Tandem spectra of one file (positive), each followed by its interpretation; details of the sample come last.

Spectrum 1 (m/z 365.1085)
116.8850; 23
135.0031; 31
181.0049; 25
185.0405; 142 "C6H10NaO5+ (loss of C6H12O6)"
196.8786; 26
203.0518; 237 "C6H12NaO6+ (loss of C6H10O5)"
204.0548; 23
212.8514; 31
363.0191; 27
365.1049; 1000 "C12H22NaO11+ (precursor)"
Best ion formula, uncertain: C12H22NaO11+. (p = 0.85). RT = 0.3 min

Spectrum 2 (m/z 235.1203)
100.9901; 76
110.0707; 444 "C5H8N3+ (loss of C6H7NO2)"
111.0708; 102
118.9633; 64
144.0998; 59
166.0602; 80 "C7H8N3O2+ (loss of C4H7N)"
188.9816; 68
207.1217; 83 "C10H15N4O+ (loss of CO)"
217.1072; 76 "C11H13N4O+ (loss of H2O)"
235.1177; 1000 "C11H15N4O2+ (precursor)"
[M+H]+ of C11H14N4O2; best candidate, uncertain: Cyclo(his-pro), O=C1C(Cc2cnc[nH]2)N=C(O)C2CCCN12. (p = 0.62). RT = 0.4 min.
Chance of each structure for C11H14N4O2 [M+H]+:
- 0.62 Cyclo(his-pro), O=C1C(Cc2cnc[nH]2)N=C(O)C2CCCN12
- 0.38 something else

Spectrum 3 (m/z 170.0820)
100.9891; 237
109.9904; 123
110.9767; 199
134.0593; 828 "C8H8NO+ (loss of 2 H2O)"
135.0632; 167
142.0169; 113
152.0693; 1000 "C8H10NO2+ (loss of H2O)"
153.0722; 167
163.9860; 126
170.0814; 562 "C8H12NO3+ (precursor)"
[M+H]+ of C8H11NO3; best candidate, uncertain: pyridoxine, Cc1ncc(CO)c(CO)c1O. (p = 0.56). RT = 0.4 min.
Chance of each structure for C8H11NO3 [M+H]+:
- 0.56 pyridoxine, Cc1ncc(CO)c(CO)c1O
- 0.04 6-hydroxy-5-(2-hydroxyethyl)-4-methyl-1H-pyridin-2-one, Cc1cc(=O)[nH]c(O)c1CCO
- 0.40 something else

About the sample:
Organism: Veillonella sp. 6127
Acquired on: maXis
Material: biofilm extract
Title: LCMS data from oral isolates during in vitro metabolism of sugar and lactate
Tags: oral bacteria
Accession: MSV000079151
